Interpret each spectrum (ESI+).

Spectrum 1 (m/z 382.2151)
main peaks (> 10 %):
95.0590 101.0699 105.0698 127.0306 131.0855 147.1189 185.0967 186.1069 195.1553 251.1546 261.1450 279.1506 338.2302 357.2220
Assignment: Fragments with one fitting formula: 131.0855 C10H11+, 105.0698 C8H9+. Retention 4.2 min.

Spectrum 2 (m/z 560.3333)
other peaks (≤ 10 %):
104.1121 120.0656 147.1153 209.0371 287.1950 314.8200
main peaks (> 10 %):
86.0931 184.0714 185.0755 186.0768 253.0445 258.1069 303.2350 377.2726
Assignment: Ion formula probably C26H52NNaO8P+. Retention 4.7 min.
Peaks:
  120.0656 C4H10NO3+
  253.0445 C6H15NaO7P+

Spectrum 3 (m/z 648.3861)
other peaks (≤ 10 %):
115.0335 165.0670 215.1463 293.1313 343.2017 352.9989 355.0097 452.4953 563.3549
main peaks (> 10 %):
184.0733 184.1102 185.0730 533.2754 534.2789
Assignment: Ion formula probably C32H59NO10P+. Class: Glycerophospholipids. Retention 5.7 min.
Peaks:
  165.0670 C6H14O3P+
  184.0733 C5H15NO4P+
  184.1102 C6H19NO3P+
  343.2017 C18H32O4P+
  533.2754 C25H44NO9P+•

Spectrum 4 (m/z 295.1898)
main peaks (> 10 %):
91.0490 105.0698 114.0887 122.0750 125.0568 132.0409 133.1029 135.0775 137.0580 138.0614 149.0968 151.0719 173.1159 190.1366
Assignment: Ion formula probably C17H27O4+. Much of the strong signal is not assigned to this ion. Retention 5.9 min.

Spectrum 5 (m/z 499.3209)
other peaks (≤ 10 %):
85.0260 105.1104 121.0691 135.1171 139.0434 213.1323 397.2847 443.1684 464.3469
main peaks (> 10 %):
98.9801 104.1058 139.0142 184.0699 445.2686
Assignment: Fragments with one fitting formula: 135.1171 C10H15+. Retention 6.6 min.

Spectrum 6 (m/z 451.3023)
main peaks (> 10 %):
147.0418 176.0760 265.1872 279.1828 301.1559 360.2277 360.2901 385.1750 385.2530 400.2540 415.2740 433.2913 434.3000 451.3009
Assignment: Ion formula probably C24H44NaO6+. Retention 7.0 min.

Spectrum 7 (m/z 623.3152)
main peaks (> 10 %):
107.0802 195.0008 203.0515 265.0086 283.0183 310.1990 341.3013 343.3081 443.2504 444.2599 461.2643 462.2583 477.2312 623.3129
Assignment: Ion formula probably C27H53NaO12P+. A better scan would help confirm this. Retention 7.1 min.

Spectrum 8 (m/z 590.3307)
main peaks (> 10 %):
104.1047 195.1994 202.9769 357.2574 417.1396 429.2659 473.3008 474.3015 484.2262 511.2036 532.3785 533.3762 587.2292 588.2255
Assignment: No annotation. Retention 7.3 min.

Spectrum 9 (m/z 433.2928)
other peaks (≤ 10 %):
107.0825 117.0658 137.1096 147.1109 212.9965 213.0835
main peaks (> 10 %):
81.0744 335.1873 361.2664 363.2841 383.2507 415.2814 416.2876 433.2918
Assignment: Precursor loses H2O to 415.2814. Fragments with one fitting formula: 117.0658 C4H9N2O2+. Retention 7.5 min.

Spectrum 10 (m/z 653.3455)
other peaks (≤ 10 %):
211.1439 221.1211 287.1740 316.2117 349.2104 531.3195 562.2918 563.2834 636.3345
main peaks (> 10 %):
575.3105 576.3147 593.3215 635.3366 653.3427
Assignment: Precursor loses H2O to 635.3366. Retention 7.8 min.

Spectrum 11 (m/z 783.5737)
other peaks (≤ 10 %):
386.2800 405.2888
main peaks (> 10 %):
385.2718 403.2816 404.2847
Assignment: Ion formula probably C46H80NaO8+. Retention 7.9 min.
Peaks:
  403.2816 C23H40NaO4+

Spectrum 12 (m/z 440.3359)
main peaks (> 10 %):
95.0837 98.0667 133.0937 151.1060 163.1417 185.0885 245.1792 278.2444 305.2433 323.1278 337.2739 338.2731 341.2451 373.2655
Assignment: Ion formula probably C25H46NO5+. Retention 8.2 min.

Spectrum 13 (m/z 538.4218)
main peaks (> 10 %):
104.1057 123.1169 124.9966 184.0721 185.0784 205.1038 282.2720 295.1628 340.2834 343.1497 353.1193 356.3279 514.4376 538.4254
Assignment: Ion formula C28H61NO6P+; adduct and structure open. Retention 8.4 min.

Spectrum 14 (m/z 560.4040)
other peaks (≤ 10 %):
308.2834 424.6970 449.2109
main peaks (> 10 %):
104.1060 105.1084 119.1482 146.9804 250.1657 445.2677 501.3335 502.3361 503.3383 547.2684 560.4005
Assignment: Tentatively the lipid LPC O-20:0 (C28H60NO6P, [M+Na]+). Retention 8.5 min.
Peaks:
  104.1060 C5H14NO+
  445.2677 C21H43NaO6P+ loss of C7H17N
  501.3335 C25H51NaO6P+ loss of C3H9N
  560.4005 C28H60NNaO6P+ (precursor)

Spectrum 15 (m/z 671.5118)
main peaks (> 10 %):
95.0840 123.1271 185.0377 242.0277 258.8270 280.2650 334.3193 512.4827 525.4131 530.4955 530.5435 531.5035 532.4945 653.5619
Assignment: Tentatively the lipid PE-Cer 35:3;O2 (C37H71N2O6P, [M+H]+). Retention 9.7 min.

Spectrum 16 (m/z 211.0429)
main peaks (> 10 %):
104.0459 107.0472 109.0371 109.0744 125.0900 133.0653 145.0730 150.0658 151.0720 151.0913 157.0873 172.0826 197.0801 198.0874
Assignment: Unknown. Retention 10.2 min.

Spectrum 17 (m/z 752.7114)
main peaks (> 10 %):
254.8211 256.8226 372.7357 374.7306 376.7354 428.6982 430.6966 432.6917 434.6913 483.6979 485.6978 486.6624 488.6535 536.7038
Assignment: Ion formula probably C47H94NO5+. Much of the strong signal is not assigned to this ion. Retention 10.8 min.

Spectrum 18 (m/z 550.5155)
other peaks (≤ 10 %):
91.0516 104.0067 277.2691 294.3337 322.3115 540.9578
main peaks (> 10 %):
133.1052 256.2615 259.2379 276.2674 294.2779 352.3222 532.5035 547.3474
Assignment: Tentatively the lipid Cer 35:2;O2 (C35H67NO3, [M+H]+). A better scan would help confirm this. Retention 10.8 min.
Peaks:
  276.2674 C19H34N+
  294.2779 C19H36NO+
  322.3115 C21H40NO+
  352.3222 C22H42NO2+ loss of C13H26O

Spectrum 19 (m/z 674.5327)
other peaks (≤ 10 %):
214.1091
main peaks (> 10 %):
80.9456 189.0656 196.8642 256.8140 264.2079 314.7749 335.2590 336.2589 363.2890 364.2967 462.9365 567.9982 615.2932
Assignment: Unknown. Retention 11.1 min.

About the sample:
Study organism: Porites
MS platform: maXis
Sample: method: maXis QTOF
Dataset: Coral Interface Metabolomics
Tags: Coral
